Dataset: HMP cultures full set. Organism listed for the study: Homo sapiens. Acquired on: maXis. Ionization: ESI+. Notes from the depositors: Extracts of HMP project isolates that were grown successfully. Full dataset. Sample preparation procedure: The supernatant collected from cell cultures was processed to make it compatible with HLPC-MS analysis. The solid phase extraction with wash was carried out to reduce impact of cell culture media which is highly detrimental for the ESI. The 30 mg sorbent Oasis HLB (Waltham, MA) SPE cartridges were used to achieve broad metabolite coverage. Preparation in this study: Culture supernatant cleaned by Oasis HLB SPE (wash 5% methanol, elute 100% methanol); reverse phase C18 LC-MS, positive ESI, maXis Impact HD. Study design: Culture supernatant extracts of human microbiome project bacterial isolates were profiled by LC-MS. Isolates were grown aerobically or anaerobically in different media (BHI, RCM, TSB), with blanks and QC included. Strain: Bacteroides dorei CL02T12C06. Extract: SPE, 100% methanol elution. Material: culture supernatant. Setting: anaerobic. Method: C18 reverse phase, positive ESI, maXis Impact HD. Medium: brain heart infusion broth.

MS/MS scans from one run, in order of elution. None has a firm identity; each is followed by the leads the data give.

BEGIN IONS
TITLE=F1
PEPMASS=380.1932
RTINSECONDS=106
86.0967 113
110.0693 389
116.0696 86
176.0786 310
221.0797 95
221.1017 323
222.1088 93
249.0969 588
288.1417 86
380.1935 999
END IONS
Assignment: Likely formula C17H25N5O5 ([M+H]+, ion C17H26N5O5+).
Peak assignments: 380.1935 precursor; 288.1417 C11H20N4O5+•; 249.0969 C11H13N4O3+; 222.1088 C7H16N3O5+; 221.1017 C10H13N4O2+; 221.0797 C12H13O4+; 116.0696 C5H10NO2+; 86.0967 C5H12N+
Chance of each structure: CCC(C)C(NC(=O)C(Cc1cnc[nH]1)NC(=O)C1CCC(=O)N1)C(=O)O as [M+H]+ (in silico) 5%; CCC(C)C(NC(=O)C(Cc1cnc[nH]1)NC(=O)C(N)CCC(=O)O)C(=O)O as [M+H-H2O]+ 4%; CC(C)CC(NC(=O)C(Cc1cnc[nH]1)NC(=O)C1CCC(=O)N1)C(=O)O as [M+H]+ (in silico) 4%; other 87%

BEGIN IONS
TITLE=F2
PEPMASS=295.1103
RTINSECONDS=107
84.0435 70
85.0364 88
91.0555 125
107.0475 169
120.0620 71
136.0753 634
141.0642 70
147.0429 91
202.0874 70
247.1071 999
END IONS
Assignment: Ion formula probably C14H19N2O3S+.
Peak assignments: 247.1071 C13H15N2O3+ loss of CH4S; 147.0429 C9H7O2+; 141.0642 C6H9N2O2+; 136.0753 C8H10NO+; 84.0435 C4H6NO+
Chance of each structure for C14H18N2O3S [M+H]+: CSCCC1NC(=O)C(Cc2ccc(O)cc2)NC1=O 20%; COc1cccc(C2NC(=O)C(CCSC)NC2=O)c1 9%; other 71%

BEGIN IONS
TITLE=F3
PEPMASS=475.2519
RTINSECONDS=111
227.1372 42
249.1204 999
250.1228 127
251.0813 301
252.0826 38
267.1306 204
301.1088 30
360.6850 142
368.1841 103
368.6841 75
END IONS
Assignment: The ion is C22H36N4NaO6+. This scan alone may not settle the call.
Peak assignments: 368.1841 C20H27NNaO4+

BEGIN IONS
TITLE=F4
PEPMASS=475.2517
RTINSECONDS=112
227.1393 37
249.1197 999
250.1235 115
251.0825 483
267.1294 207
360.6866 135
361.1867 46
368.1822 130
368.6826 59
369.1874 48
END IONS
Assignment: The ion is C22H36N4NaO6+. This scan alone may not settle the call.

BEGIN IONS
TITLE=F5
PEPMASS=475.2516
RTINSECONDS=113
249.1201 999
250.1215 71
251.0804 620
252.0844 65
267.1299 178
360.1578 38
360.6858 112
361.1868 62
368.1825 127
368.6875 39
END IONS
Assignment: The ion is C22H36N4NaO6+. This scan alone may not settle the call.
Peak assignments: 251.0804 C15H11N2O2+

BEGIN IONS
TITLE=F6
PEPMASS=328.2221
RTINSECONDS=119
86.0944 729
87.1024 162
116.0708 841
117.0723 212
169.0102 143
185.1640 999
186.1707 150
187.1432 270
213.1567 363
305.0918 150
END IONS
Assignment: Likely formula C16H29N3O4 ([M+H]+, ion C16H30N3O4+). Some main peaks are unassigned, so the spectrum may be mixed.

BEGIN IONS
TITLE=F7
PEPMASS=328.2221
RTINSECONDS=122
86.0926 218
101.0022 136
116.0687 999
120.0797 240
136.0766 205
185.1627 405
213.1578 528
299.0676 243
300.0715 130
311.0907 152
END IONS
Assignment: The ion is C16H30N3O4+. This scan alone may not settle the call. Some main peaks are unassigned, so the spectrum may be mixed.

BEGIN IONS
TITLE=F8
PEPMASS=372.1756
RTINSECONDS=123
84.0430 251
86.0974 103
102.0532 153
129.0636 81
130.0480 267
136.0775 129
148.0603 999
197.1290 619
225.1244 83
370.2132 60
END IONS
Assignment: Likely formula C16H25N3O7 ([M+H]+, ion C16H26N3O7+). This scan alone may not settle the call.
Peak assignments: 225.1244 C11H17N2O3+; 197.1290 C10H17N2O2+; 148.0603 C5H10NO4+; 86.0974 C5H12N+; 84.0430 C4H6NO+

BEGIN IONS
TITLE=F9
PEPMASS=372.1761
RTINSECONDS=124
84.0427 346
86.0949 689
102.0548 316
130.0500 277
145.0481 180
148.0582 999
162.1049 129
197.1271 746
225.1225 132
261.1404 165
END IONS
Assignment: Ion formula probably C16H26N3O7+.
Peak assignments: 225.1225 C11H17N2O3+; 197.1271 C10H17N2O2+; 130.0500 C5H8NO3+; 102.0548 C4H8NO2+; 86.0949 C5H12N+

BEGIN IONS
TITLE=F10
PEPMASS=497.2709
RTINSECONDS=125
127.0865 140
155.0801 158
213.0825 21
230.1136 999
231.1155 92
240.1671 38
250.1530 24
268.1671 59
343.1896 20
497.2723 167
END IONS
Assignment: Tentatively CCC(C)C(NC(=O)C1CCCN1C(=O)CN)C(=O)N1CCCC1C(=O)NC(CC(N)=O)C(=O)O or a related isomer (C22H36N6O7, [M+H]+).
Peak assignments: 497.2723 precursor; 230.1136 C9H16N3O4+; 155.0801 C7H11N2O2+; 127.0865 C6H11N2O+
Chance of each structure for C22H36N6O7 [M+H]+: CCC(C)C(NC(=O)C1CCCN1C(=O)CN)C(=O)N1CCCC1C(=O)NC(CC(N)=O)C(=O)O 30%; CC(C)CC(NC(=O)C1CCCN1C(=O)CN)C(=O)N1CCCC1C(=O)NC(CC(N)=O)C(=O)O (in silico) 10%; other 60%

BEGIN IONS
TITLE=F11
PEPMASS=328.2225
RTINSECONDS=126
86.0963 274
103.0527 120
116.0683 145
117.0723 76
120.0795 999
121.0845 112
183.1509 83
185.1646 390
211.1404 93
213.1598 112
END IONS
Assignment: Tentatively Ile-Val-Pro, CCC(C)C(N)C(=O)NC(C(=O)N1CCCC1C(=O)O)C(C)C or a related isomer (C16H29N3O4, [M+H]+). This scan alone may not settle the call.
Peak assignments: 213.1598 C11H21N2O2+; 185.1646 C10H21N2O+; 120.0795 C8H10N+; 103.0527 C8H7+; 86.0963 C5H12N+
Chance of each structure for C16H29N3O4 [M+H]+: Leu-Val-Pro, CC(C)CC(N)C(=O)NC(C(=O)N1CCCC1C(=O)O)C(C)C 6%; Ile-Val-Pro, CCC(C)C(N)C(=O)NC(C(=O)N1CCCC1C(=O)O)C(C)C 5%; Val-Leu-Pro, CC(C)CC(NC(=O)C(N)C(C)C)C(=O)N1CCCC1C(=O)O 4%; Val-Ile-Pro, CCC(C)C(NC(=O)C(N)C(C)C)C(=O)N1CCCC1C(=O)O 4%; other 81%

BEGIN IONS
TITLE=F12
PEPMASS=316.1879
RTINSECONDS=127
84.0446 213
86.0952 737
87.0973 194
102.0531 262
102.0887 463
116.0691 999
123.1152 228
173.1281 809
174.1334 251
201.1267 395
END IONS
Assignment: Ion formula probably C14H26N3O5+. This scan alone may not settle the call.
Peak assignments: 201.1267 C12H15N3+•; 173.1281 C8H17N2O2+; 116.0691 C5H10NO2+; 86.0952 C5H12N+; 84.0446 C4H6NO+
Chance of each structure for C14H25N3O5 [M+H]+: Ser-Ile-Pro, CCC(C)C(NC(=O)C(N)CO)C(=O)N1CCCC1C(=O)O 4%; Ser-Leu-Pro, CC(C)CC(NC(=O)C(N)CO)C(=O)N1CCCC1C(=O)O 4%; Leu-Ser-Pro, CC(C)CC(N)C(=O)NC(CO)C(=O)N1CCCC1C(=O)O 3%; other 89%

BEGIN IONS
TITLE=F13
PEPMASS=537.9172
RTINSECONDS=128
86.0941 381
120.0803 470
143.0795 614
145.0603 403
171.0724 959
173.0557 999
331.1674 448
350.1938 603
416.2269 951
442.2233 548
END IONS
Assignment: Small ions: 120.0803 C8H10N+. Possible markers: 120.0803 (phenylalanine immonium).

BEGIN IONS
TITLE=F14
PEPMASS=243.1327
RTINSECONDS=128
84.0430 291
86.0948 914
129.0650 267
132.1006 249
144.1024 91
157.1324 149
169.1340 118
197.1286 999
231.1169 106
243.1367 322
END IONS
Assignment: Likely formula C11H18N2O4 ([M+H]+, ion C11H19N2O4+).
Peak assignments: 197.1286 C10H17N2O2+ loss of CH2O2; 169.1340 C9H17N2O+ loss of C2H2O3; 157.1324 C8H17N2O+ loss of C3H2O3; 144.1024 C7H14NO2+ loss of C4H5NO2; 132.1006 C6H14NO2+; 129.0650 C5H9N2O2+; 84.0430 C4H6NO+
Chance of each structure for C11H18N2O4 [M+H]+: 3-(5-butan-2-yl-3,6-dioxopiperazin-2-yl)propanoic acid, CCC(C)C1NC(=O)C(CCC(=O)O)NC1=O 7%; PyroglutamylIsoleucine, CCC(C)C(NC(=O)C1CCC(=O)N1)C(=O)O 6%; Pyroglutamylleucine, CC(C)CC(NC(=O)C1CCC(=O)N1)C(=O)O 5%; other 82%

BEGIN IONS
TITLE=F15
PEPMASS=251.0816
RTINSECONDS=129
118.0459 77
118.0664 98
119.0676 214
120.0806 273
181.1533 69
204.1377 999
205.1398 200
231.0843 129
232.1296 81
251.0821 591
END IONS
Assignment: No confident match or formula.

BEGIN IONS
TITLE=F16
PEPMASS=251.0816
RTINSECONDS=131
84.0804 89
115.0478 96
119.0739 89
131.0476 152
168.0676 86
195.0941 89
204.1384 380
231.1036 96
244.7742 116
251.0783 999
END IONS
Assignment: Small ions: 84.0804 C5H10N+. Possible markers: 84.0804 (lysine or pipecolate immonium).

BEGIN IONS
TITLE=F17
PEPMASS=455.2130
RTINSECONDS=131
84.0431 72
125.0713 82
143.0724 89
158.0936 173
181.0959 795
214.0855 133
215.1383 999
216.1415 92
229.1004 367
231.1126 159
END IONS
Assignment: Likely formula C20H30N4O8 ([M+H]+, ion C20H31N4O8+).
Peak assignments: 231.1126 C13H15N2O2+; 229.1004 C18H13+; 215.1383 C10H19N2O3+; 214.0855 C13H12NO2+; 181.0959 C9H13N2O2+; 125.0713 C6H9N2O+
Chance of each structure for C20H30N4O8 [M+H]+: CC(C)C(NC(=O)C1CCCN1C(=O)C(CCC(=O)O)NC(=O)C1CCC(=O)N1)C(=O)O (in silico) 21%; other 79%

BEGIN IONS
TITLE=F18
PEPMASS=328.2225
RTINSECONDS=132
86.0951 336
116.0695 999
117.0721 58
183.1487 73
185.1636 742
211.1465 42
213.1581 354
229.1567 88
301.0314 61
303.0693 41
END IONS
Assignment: Tentatively Ile-Val-Pro, CCC(C)C(N)C(=O)NC(C(=O)N1CCCC1C(=O)O)C(C)C or a related isomer (C16H29N3O4, [M+H]+). Class: Carboxylic acids and derivatives.
Peak assignments: 213.1581 C11H21N2O2+; 185.1636 C10H21N2O+; 183.1487 C10H19N2O+; 116.0695 C5H10NO2+; 86.0951 C5H12N+
Chance of each structure for C16H29N3O4 [M+H]+: Val-Leu-Pro, CC(C)CC(NC(=O)C(N)C(C)C)C(=O)N1CCCC1C(=O)O 29%; Val-Ile-Pro, CCC(C)C(NC(=O)C(N)C(C)C)C(=O)N1CCCC1C(=O)O 14%; Ile-Val-Pro, CCC(C)C(N)C(=O)NC(C(=O)N1CCCC1C(=O)O)C(C)C 6%; Leu-Val-Pro, CC(C)CC(N)C(=O)NC(C(=O)N1CCCC1C(=O)O)C(C)C 5%; other 46%

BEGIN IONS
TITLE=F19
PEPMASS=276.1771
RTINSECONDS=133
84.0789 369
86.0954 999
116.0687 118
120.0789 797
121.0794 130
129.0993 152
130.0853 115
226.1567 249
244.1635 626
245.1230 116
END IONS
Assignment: Small ions: 86.0954 C5H12N+. Possible markers: 86.0954 (leucine or isoleucine immonium).

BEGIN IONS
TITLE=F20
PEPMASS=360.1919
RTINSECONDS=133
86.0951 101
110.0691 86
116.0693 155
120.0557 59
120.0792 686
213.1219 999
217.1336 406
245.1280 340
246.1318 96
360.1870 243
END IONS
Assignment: [M+H]+ of C19H25N3O4; probably Phe-Pro-Pro, NC(Cc1ccccc1)C(=O)N1CCCC1C(=O)N1CCCC1C(=O)O or a near isomer.
Peak assignments: 360.1870 precursor; 245.1280 C14H17N2O2+; 217.1336 C13H17N2O+; 213.1219 C10H17N2O3+; 120.0792 C8H10N+; 120.0557 C6H6N3+; 116.0693 C5H10NO2+; 86.0951 C5H12N+
Chance of each structure for C19H25N3O4 [M+H]+: Phe-Pro-Pro, NC(Cc1ccccc1)C(=O)N1CCCC1C(=O)N1CCCC1C(=O)O 73%; other 27%

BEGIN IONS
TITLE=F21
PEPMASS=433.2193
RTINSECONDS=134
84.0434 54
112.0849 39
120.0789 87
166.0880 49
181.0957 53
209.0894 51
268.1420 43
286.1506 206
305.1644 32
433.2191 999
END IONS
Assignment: Likely formula C20H28N6O5 ([M+H]+, ion C20H29N6O5+). This scan alone may not settle the call.
Peak assignments: 433.2191 precursor; 305.1644 C18H19N5+•; 286.1506 C11H20N5O4+; 209.0894 C8H11N5O2+•; 181.0957 C9H13N2O2+; 84.0434 C4H6NO+
Chance of each structure: N=C(N)NCCCC(NC(=O)C1CCC(=O)N1)C(=O)NC(Cc1ccccc1)C(=O)O as [M+H]+ (in silico) 12%; Glu-Arg-Phe, NC(N)=NCCCC(NC(=O)C(N)CCC(=O)O)C(=O)NC(Cc1ccccc1)C(=O)O as [M+H-H2O]+ 4%; other 84%

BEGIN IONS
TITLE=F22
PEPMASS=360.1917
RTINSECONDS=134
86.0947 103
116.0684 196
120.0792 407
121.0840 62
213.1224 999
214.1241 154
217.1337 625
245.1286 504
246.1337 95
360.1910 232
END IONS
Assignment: [M+H]+ of C19H25N3O4; probably Phe-Pro-Pro, NC(Cc1ccccc1)C(=O)N1CCCC1C(=O)N1CCCC1C(=O)O or a near isomer.
Peak assignments: 360.1910 precursor; 245.1286 C14H17N2O2+; 217.1337 C13H17N2O+; 213.1224 C10H17N2O3+; 120.0792 C8H10N+
Chance of each structure for C19H25N3O4 [M+H]+: Phe-Pro-Pro, NC(Cc1ccccc1)C(=O)N1CCCC1C(=O)N1CCCC1C(=O)O 73%; other 27%

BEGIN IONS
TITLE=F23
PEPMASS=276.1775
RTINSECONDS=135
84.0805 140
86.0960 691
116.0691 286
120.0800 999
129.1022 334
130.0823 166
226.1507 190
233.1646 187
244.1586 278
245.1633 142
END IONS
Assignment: Small ions: 120.0800 C8H10N+, 116.0691 C5H10NO2+, 86.0960 C5H12N+, 84.0805 C5H10N+. Possible markers: 120.0800 (phenylalanine immonium), 86.0960 (leucine or isoleucine immonium).

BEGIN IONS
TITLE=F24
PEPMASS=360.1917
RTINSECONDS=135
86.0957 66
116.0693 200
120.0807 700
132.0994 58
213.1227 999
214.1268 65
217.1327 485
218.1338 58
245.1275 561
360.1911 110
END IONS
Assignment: [M+H]+ of C19H25N3O4; probably Phe-Pro-Pro, NC(Cc1ccccc1)C(=O)N1CCCC1C(=O)N1CCCC1C(=O)O or a near isomer.
Peak assignments: 360.1911 precursor; 245.1275 C14H17N2O2+; 217.1327 C13H17N2O+; 213.1227 C10H17N2O3+; 120.0807 C8H10N+; 116.0693 C5H10NO2+; 86.0957 C5H12N+
Chance of each structure for C19H25N3O4 [M+H]+: Phe-Pro-Pro, NC(Cc1ccccc1)C(=O)N1CCCC1C(=O)N1CCCC1C(=O)O 73%; other 27%

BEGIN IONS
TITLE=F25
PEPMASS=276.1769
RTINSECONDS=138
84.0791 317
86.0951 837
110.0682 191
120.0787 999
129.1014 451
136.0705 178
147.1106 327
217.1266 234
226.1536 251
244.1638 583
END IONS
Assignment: Small ions: 86.0951 C5H12N+. Possible markers: 86.0951 (leucine or isoleucine immonium).

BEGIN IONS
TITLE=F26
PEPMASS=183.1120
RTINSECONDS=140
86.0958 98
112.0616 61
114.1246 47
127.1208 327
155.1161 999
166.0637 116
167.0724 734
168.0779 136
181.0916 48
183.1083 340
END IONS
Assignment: The ion is C9H15N2O2+. This scan alone may not settle the call.

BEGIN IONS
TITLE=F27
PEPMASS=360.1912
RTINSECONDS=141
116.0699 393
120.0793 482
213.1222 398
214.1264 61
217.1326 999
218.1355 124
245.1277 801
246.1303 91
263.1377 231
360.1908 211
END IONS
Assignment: [M+H]+ of C19H25N3O4; probably Phe-Pro-Pro, NC(Cc1ccccc1)C(=O)N1CCCC1C(=O)N1CCCC1C(=O)O or a near isomer.
Peak assignments: 360.1908 precursor; 263.1377 C14H19N2O3+ loss of C5H7NO; 245.1277 C14H17N2O2+; 217.1326 C13H17N2O+; 213.1222 C10H17N2O3+; 120.0793 C8H10N+; 116.0699 C5H10NO2+
Chance of each structure for C19H25N3O4 [M+H]+: Phe-Pro-Pro, NC(Cc1ccccc1)C(=O)N1CCCC1C(=O)N1CCCC1C(=O)O 73%; other 27%

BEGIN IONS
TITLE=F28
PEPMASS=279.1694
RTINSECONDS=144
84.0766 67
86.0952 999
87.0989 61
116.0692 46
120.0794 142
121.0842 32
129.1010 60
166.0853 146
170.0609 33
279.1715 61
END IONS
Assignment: Tentatively H-Leu-Phe-OH, CC(C)CC(N)C(=O)NC(Cc1ccccc1)C(=O)O or a related isomer (C15H22N2O3, [M+H]+).
Peak assignments: 279.1715 precursor; 166.0853 C9H12NO2+; 129.1010 C6H13N2O+; 120.0794 C8H10N+; 116.0692 C5H10NO2+; 86.0952 C5H12N+
Chance of each structure for C15H22N2O3 [M+H]+: H-Leu-Phe-OH, CC(C)CC(N)C(=O)NC(Cc1ccccc1)C(=O)O 8%; H-Ile-Phe, CCC(C)C(N)C(=O)NC(Cc1ccccc1)C(=O)O 7%; other 85%

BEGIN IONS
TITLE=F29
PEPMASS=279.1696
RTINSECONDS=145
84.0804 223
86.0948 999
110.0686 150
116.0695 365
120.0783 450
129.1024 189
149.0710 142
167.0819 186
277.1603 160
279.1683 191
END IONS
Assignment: The ion is C15H23N2O3+. This scan alone may not settle the call.

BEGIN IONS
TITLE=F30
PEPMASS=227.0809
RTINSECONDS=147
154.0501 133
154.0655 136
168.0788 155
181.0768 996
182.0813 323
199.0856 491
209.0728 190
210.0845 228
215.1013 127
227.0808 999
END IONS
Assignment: Likely formula C13H10N2O2 ([M+H]+, ion C13H11N2O2+).
Peak assignments: 227.0808 precursor; 199.0856 C12H11N2O+ loss of CO; 181.0768 C12H9N2+ loss of CH2O2; 154.0655 C11H8N+ loss of C2H3NO2

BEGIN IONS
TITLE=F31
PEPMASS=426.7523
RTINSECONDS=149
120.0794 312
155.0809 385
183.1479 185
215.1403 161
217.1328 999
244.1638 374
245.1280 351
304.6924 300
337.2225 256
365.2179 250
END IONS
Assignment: No annotation.

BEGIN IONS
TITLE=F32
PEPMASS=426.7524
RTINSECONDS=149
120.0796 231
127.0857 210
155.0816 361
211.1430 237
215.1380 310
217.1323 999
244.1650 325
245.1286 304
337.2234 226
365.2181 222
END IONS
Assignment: Unassigned.

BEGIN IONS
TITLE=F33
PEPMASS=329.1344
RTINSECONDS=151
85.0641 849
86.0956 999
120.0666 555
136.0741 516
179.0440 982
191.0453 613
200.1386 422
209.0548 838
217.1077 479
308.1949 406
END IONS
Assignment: Ion formula probably C14H21N2O7+.
Peak assignments: 217.1077 C10H17O5+; 209.0548 C9H9N2O4+; 179.0440 C8H7N2O3+; 136.0741 C8H10NO+; 120.0666 C7H8N2+•; 86.0956 C5H12N+; 85.0641 C5H9O+

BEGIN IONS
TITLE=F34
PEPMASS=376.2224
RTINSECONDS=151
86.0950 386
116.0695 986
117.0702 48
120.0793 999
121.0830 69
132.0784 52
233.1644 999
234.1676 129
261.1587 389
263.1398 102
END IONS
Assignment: Tentatively Leu-Phe-Pro, CC(C)CC(N)C(=O)NC(Cc1ccccc1)C(=O)N1CCCC1C(=O)O or a related isomer (C20H29N3O4, [M+H]+).
Peak assignments: 263.1398 C14H19N2O3+; 261.1587 C15H21N2O2+; 233.1644 C14H21N2O+; 120.0793 C8H10N+; 116.0695 C5H10NO2+; 86.0950 C5H12N+
Chance of each structure for C20H29N3O4 [M+H]+: Leu-Phe-Pro, CC(C)CC(N)C(=O)NC(Cc1ccccc1)C(=O)N1CCCC1C(=O)O 25%; Ile-Phe-Pro, CCC(C)C(N)C(=O)NC(Cc1ccccc1)C(=O)N1CCCC1C(=O)O 9%; Phe-Leu-Pro, CC(C)CC(NC(=O)C(N)Cc1ccccc1)C(=O)N1CCCC1C(=O)O 4%; Phe-Ile-Pro, CCC(C)C(NC(=O)C(N)Cc1ccccc1)C(=O)N1CCCC1C(=O)O 4%; other 58%
